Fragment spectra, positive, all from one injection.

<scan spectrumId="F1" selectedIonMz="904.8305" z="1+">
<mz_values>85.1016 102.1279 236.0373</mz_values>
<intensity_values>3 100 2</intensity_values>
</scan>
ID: Best ion formula, uncertain: C57H110NO6+. It comes off at 16.9 min. CE 25.

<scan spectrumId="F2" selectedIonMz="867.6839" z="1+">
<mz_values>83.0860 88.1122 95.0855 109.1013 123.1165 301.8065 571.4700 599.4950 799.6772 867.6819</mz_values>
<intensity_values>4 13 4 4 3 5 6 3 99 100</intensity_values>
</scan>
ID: Best ion formula, uncertain: C53H96KO6+. This ion alone may not settle the call. It comes off at 16.9 min. CE 25.

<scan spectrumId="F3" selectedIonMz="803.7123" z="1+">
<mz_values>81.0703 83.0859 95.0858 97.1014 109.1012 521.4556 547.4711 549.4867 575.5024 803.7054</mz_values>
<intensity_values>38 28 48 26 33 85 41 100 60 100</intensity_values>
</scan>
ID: Low-mass fragments fit 109.1012 C8H13+, 97.1014 C7H13+, 95.0858 C7H11+, 83.0859 C6H11+, 81.0703 C6H9+. No formula scored well. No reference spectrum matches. It comes off at 16.9 min. CE 25.

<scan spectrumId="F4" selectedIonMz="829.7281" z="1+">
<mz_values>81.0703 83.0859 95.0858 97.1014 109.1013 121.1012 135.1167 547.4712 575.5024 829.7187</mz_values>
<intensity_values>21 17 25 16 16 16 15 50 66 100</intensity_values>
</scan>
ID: Low-mass fragments fit 135.1167 C10H15+, 121.1012 C9H13+, 109.1013 C8H13+, 97.1014 C7H13+, 95.0858 C7H11+, 83.0859 C6H11+, 81.0703 C6H9+. No formula scored well. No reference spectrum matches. It comes off at 16.9 min. CE 25.

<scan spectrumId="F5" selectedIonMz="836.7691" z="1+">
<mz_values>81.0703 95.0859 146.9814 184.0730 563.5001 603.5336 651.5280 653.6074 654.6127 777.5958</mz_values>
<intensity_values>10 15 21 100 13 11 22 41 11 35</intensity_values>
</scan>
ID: Low-mass fragments fit 95.0859 C7H11+, 81.0703 C6H9+. No formula scored well. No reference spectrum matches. It comes off at 16.9 min. CE 25.

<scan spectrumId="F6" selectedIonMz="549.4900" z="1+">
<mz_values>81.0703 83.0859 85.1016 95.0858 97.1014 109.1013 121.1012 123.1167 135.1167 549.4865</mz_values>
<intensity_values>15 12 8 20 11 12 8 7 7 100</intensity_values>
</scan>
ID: Low-mass fragments fit 135.1167 C10H15+, 123.1167 C9H15+, 121.1012 C9H13+, 109.1013 C8H13+, 97.1014 C7H13+, 95.0858 C7H11+, 85.1016 C6H13+, 83.0859 C6H11+, 81.0703 C6H9+. No formula scored well. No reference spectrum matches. It comes off at 16.9 min. CE 25.

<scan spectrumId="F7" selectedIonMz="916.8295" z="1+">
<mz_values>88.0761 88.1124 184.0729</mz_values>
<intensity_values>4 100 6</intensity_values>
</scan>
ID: Best ion formula, uncertain: C58H110NO6+. It comes off at 16.9 min. CE 25.

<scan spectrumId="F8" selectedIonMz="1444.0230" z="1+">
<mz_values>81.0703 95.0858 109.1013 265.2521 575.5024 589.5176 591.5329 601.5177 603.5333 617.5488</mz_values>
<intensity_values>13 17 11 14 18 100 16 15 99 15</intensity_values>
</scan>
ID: Low-mass fragments fit 109.1013 C8H13+, 95.0858 C7H11+, 81.0703 C6H9+. No formula scored well. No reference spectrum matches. It comes off at 17.0 min. CE 25.

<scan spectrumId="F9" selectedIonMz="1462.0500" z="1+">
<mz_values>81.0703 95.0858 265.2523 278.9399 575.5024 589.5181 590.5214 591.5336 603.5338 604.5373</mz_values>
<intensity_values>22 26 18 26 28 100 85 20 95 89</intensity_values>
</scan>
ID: Best ion formula, uncertain: C79H151N2O17P2+. This ion alone may not settle the call. Much of the strong signal is not assigned to this ion. It comes off at 17.0 min. CE 25.

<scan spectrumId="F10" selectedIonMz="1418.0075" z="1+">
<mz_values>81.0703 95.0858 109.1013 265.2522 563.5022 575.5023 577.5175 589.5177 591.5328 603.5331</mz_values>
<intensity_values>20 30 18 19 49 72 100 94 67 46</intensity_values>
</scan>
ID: Low-mass fragments fit 109.1013 C8H13+, 95.0858 C7H11+, 81.0703 C6H9+. No formula scored well. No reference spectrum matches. It comes off at 17.0 min. CE 25.

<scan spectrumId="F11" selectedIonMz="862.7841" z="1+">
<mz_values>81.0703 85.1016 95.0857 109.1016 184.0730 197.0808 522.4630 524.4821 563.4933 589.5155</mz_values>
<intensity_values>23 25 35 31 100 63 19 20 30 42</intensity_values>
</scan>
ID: Low-mass fragments fit 109.1016 C8H13+, 95.0857 C7H11+, 85.1016 C6H13+, 81.0703 C6H9+. No formula scored well. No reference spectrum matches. It comes off at 17.0 min. CE 25.

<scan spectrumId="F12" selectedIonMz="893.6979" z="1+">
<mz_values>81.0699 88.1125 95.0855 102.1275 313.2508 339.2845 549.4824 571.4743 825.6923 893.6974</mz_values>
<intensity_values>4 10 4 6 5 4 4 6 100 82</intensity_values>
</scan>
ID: Best ion formula, uncertain: C55H98KO6+. This ion alone may not settle the call. It comes off at 17.0 min. CE 25.

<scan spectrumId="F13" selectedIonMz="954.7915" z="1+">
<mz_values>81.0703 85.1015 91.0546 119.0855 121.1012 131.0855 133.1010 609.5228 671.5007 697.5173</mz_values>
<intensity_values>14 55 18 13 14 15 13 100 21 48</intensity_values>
<annotation>"C6H9+" "C6H13+" "C7H7+" "C9H11+" "C9H13+" "C10H11+" "C10H13+" "C41H69O3+" "" "C47H69O4+"</annotation>
</scan>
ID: Best ion formula, uncertain: C63H104NO5+. It comes off at 17.0 min. CE 25.

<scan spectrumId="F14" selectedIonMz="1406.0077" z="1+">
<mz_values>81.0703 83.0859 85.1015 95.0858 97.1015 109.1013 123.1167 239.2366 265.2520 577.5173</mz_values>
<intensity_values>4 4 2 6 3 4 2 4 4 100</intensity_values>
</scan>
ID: Composition C77H147O17P2+; not identified further. Much of the strong signal is not assigned to this ion. It comes off at 17.0 min. CE 25.

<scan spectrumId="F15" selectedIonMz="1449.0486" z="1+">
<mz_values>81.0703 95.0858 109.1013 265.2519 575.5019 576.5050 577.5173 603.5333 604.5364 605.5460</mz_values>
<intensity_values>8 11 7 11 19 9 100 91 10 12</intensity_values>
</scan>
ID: Composition C79H152NO17P2+; not identified further. Much of the strong signal is not assigned to this ion. It comes off at 17.0 min. CE 25.

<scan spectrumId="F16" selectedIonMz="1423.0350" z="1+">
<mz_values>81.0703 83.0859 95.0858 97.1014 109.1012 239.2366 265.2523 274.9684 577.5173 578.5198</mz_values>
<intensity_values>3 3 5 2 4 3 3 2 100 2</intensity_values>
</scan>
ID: Composition C77H150NO17P2+; not identified further. Much of the strong signal is not assigned to this ion. It comes off at 17.0 min. CE 25.

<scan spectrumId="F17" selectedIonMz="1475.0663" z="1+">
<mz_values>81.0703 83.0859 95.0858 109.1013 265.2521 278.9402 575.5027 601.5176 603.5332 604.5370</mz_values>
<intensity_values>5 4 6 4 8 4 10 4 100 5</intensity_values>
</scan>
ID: Composition C81H154NO17P2+; not identified further. Much of the strong signal is not assigned to this ion. It comes off at 17.0 min. CE 25.

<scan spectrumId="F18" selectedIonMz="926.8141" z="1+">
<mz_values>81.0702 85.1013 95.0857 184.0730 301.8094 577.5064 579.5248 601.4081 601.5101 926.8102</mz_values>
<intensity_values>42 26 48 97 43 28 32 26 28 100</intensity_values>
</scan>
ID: Low-mass fragments fit 95.0857 C7H11+, 85.1013 C6H13+, 81.0702 C6H9+. No formula scored well. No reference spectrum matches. It comes off at 17.0 min. CE 25.

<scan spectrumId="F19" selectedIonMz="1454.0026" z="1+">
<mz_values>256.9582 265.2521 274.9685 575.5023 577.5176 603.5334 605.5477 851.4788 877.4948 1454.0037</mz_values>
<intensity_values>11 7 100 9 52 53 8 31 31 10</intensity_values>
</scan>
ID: Composition C79H148NaO17P2+; not identified further. This ion alone may not settle the call. Much of the strong signal is not assigned to this ion. It comes off at 17.0 min. CE 25.

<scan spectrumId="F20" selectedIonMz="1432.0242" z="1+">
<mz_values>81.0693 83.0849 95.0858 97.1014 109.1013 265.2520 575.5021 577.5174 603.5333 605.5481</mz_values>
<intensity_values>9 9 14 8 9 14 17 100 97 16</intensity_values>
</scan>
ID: Composition C79H149O17P2+; not identified further. Much of the strong signal is not assigned to this ion. It comes off at 17.0 min. CE 25.

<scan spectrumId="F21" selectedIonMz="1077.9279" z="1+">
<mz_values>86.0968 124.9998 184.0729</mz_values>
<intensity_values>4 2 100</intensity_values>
<annotation>"C5H12N+" "" "C5H15NO4P+"</annotation>
</scan>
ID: Best ion formula, uncertain: C65H126N2O7P+. It comes off at 17.0 min. CE 25.

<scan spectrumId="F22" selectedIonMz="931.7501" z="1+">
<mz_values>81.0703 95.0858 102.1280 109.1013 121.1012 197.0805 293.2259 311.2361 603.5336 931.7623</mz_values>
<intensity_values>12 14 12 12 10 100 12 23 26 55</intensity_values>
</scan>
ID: Low-mass fragments fit 121.1012 C9H13+, 109.1013 C8H13+, 102.1280 C6H16N+, 95.0858 C7H11+, 81.0703 C6H9+. No formula scored well. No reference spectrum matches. It comes off at 17.0 min. CE 25.

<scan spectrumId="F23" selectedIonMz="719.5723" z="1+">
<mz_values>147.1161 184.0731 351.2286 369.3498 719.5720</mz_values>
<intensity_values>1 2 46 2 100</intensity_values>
<annotation>"" "" "C22H32NaO2+" "" "C49H76NaO2+ (precursor)"</annotation>
</scan>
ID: Likely the lipid CE 22:6 (C49H76O2, [M+Na]+). It comes off at 17.0 min. CE 25.

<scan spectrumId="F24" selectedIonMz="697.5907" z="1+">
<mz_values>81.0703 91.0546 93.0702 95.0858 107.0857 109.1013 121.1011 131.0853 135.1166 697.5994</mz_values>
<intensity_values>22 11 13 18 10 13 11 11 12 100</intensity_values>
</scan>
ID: Ranked ion formulas (unconfirmed): C49H77O2+ (96% of fragment height). If right, neutral C49H76O2, [M+H]+. Under C49H77O2+: fragment formulas: 135.1166 C10H15+, 131.0853 C10H11+, 121.1011 C9H13+, 109.1013 C8H13+, 107.0857 C8H11+, 95.0858 C7H11+, 93.0702 C7H9+, 91.0546 C7H7+, 81.0703 C6H9+. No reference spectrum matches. It comes off at 17.0 min. CE 25.

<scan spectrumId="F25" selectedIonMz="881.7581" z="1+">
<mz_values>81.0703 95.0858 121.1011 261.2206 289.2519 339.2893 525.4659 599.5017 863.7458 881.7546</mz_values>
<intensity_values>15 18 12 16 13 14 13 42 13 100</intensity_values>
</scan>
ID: Low-mass fragments fit 121.1011 C9H13+, 95.0858 C7H11+, 81.0703 C6H9+. No formula scored well. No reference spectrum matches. It comes off at 17.1 min. CE 25.

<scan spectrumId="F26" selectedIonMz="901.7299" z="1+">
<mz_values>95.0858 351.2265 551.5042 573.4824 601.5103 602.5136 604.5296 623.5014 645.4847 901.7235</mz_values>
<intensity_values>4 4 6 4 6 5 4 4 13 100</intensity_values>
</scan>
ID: Low-mass fragments fit 95.0858 C7H11+. No formula scored well. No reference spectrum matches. The spectrum may be mixed. It comes off at 17.1 min. CE 25.

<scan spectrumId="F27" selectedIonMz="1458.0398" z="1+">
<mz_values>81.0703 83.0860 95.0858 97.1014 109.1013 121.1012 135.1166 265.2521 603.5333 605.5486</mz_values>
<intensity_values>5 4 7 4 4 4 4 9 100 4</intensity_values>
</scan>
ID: Composition C81H151O17P2+; not identified further. Much of the strong signal is not assigned to this ion. It comes off at 17.1 min. CE 25.

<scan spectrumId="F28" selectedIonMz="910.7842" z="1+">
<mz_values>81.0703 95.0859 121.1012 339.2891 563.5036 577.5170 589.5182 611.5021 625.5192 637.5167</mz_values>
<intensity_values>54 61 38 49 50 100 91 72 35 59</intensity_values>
<annotation>"C6H9+" "C7H11+" "C9H13+" "C21H39O3+" "C36H67O4+" "" "C38H69O4+" "C40H67O4+" "C41H69O4+" ""</annotation>
</scan>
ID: Composition C58H104NO6+; not identified further. Likely class: Glycerolipids. It comes off at 17.1 min. CE 25.

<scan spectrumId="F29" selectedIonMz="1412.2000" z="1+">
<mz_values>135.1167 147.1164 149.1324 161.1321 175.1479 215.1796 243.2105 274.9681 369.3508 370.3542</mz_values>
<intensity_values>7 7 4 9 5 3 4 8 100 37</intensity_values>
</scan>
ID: Low-mass fragments fit 161.1321 C12H17+, 135.1167 C10H15+. No formula scored well. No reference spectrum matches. It comes off at 17.1 min. CE 25.

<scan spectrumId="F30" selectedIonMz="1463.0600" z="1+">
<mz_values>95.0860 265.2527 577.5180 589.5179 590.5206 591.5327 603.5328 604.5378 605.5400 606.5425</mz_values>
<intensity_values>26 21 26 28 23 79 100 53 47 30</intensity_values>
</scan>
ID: Low-mass fragments fit 95.0860 C7H11+. No formula scored well. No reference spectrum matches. It comes off at 17.1 min. CE 25.

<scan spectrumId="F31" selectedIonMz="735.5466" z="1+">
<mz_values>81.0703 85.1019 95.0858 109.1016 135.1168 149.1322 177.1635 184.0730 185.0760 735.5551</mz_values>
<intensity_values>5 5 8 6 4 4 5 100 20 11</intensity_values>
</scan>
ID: Low-mass fragments fit 109.1016 C8H13+, 95.0858 C7H11+, 81.0703 C6H9+. No formula scored well. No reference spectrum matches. It comes off at 17.1 min. CE 25.

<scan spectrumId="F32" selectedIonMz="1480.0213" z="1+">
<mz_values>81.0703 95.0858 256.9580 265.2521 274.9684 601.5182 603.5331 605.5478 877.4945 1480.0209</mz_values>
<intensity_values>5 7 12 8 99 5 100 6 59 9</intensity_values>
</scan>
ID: Best ion formula, uncertain: C81H150NaO17P2+. Much of the strong signal is not assigned to this ion. It comes off at 17.1 min. CE 25.

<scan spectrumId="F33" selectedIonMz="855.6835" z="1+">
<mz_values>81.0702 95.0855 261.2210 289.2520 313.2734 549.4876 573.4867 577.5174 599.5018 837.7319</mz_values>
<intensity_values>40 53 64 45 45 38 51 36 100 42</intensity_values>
<annotation>"C6H9+" "C7H11+" "C18H29O+" "C20H33O+" "C19H37O3+" "C35H65O4+" "C37H65O4+" "" "C39H67O4+" ""</annotation>
</scan>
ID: Best ion formula, uncertain: C52H96KO6+. It comes off at 17.1 min. CE 25.

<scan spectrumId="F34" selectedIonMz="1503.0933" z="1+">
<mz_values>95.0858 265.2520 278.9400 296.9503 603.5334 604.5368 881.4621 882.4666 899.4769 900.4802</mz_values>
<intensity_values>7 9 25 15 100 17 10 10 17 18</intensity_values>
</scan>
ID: Best ion formula, uncertain: C83H158NO17P2+. Much of the strong signal is not assigned to this ion. It comes off at 17.1 min. CE 25.

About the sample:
Source: Homo sapiens
Instrument: ABI Sciex 6600 TripleTOF
This injection: genotype: circLARP2 knockout; material: Cultured cells; strain: PLC/PRF/5 (PLC) hepatocellular carcinoma cell line; chromatography: HILIC; ACQUITY UPLC BEH Amide (100 x 2.1mm,1.7um)
Study: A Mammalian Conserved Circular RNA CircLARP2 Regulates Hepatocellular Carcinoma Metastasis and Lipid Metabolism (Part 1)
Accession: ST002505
